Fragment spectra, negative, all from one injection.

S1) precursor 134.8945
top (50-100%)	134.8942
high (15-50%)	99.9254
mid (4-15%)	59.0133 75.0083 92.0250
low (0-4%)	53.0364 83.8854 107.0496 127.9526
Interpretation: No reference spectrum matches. Formula: undetermined. Eluted at 5.1 min. Collision energy 35.

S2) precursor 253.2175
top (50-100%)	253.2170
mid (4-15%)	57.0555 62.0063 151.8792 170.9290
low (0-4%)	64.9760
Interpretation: Tentative composition C16H29O2-. Eluted at 5.0 min. Collision energy 35.

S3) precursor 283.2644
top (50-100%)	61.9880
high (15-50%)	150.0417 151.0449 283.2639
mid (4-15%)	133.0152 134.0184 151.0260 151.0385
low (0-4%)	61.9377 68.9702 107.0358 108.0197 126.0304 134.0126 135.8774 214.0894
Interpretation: The ion is C18H35O2-. Much of the strong signal is not assigned to this ion. The spectrum may be mixed. Eluted at 5.1 min. Collision energy 35.

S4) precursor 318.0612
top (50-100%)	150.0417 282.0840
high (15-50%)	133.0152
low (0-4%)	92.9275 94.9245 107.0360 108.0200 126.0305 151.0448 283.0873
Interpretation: [M+Cl]- of C10H13N5O5, probably Guanosine, Nc1nc2c(ncn2C2OC(CO)C(O)C2O)c(=O)[nH]1. Confidence 0.87. Eluted at 5.1 min. Collision energy 35.
Structure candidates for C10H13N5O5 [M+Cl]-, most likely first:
Guanosine, Nc1nc2c(ncn2C2OC(CO)C(O)C2O)c(=O)[nH]1 (0.87)
not listed (0.13)

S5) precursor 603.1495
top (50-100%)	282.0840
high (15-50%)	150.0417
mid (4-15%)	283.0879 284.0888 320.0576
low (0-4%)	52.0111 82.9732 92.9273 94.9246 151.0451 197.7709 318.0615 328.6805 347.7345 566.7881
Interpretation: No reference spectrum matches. Formula: undetermined. Eluted at 5.1 min. Collision energy 35.

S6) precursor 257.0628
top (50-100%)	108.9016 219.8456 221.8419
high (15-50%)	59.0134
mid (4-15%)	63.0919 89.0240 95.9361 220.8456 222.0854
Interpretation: The ion is C8H15ClNO6-. The selected precursor is its M+1 isotope peak. Eluted at 5.1 min. Collision energy 35.

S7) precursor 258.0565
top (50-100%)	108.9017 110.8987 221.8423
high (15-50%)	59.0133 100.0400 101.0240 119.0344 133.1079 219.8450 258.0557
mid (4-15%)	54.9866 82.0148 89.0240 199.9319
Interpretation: The ion is C8H15ClNO6-. The selected precursor is its M+2 isotope peak. Eluted at 5.1 min. Collision energy 35.

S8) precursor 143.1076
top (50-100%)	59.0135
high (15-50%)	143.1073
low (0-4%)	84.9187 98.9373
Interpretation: C8H15O2-; most likely C8H16O2 as [M-H]-. No structure assigned. Confidence 0.76. Eluted at 5.1 min. Collision energy 35.
Structure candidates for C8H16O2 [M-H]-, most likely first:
Hexyl acetate, CCCCCCOC(C)=O (0.25)
not listed (0.75)

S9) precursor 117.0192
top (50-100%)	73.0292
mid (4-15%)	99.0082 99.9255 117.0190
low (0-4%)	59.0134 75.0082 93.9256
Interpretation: [M-H]- of C4H6O4, probably Succinic acid, O=C(O)CCC(=O)O. Confidence 0.77. Eluted at 5.1 min. Collision energy 35.
Structure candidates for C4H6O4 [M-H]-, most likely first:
Succinic acid, O=C(O)CCC(=O)O (0.77)
not listed (0.23)

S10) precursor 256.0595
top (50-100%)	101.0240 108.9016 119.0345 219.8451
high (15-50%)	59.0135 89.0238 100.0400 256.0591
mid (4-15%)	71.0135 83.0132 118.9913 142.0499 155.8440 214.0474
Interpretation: C8H15ClNO6-; most likely C8H15NO6 as [M+Cl]-. No structure assigned. Likely class: Organooxygen compounds. Confidence 0.98. Eluted at 5.0 min. Collision energy 35.
Structure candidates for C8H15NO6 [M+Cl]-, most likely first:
N-acetylglucosamine, CC(=O)NC1C(O)OC(CO)C(O)C1O (0.30)
N-Acetyl-D-Mannosamine, CC(=O)NC(C=O)C(O)C(O)C(O)CO (0.09)
not listed (0.61)

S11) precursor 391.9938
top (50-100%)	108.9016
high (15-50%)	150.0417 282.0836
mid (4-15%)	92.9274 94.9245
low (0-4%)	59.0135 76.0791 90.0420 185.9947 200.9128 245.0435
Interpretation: Likely inorganic or metal-containing ion. A better scan would help confirm this. Confidence 0.78. Eluted at 5.1 min. Collision energy 35.

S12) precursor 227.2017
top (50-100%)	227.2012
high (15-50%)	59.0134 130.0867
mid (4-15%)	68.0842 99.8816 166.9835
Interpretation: The ion is C14H27O2-. Eluted at 5.1 min. Collision energy 35.

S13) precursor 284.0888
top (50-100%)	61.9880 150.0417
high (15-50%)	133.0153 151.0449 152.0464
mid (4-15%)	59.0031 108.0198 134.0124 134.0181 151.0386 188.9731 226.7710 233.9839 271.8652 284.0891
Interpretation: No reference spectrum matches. Formula: undetermined. The spectrum may be mixed. Eluted at 5.0 min. Collision energy 35.

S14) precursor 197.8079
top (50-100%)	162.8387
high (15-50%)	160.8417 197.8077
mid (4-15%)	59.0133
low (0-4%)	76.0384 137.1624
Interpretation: Likely inorganic or metal-containing ion. Confidence 0.80. Eluted at 5.0 min. Collision energy 35.

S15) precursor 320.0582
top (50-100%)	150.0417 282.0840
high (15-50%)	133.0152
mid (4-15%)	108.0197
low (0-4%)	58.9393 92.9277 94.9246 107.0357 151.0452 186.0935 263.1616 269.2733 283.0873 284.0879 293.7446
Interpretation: [M+Cl]- of C10H13N5O5, probably Guanosine, Nc1nc2c(ncn2C2OC(CO)C(O)C2O)c(=O)[nH]1. The selected precursor is its M+2 isotope peak. Confidence 0.80. Eluted at 5.1 min. Collision energy 35.

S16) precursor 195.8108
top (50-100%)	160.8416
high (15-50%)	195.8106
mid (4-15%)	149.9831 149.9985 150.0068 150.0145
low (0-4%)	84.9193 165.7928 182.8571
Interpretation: Likely inorganic or metal-containing ion. Confidence 0.80. Eluted at 5.1 min. Collision energy 35.

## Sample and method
Organism or sample type: Vibrio cholerae
Instrument: Thermo Fusion Orbitrap
Method: hilic neg
Strain: N16961 background
Material: bacterial cells
Sample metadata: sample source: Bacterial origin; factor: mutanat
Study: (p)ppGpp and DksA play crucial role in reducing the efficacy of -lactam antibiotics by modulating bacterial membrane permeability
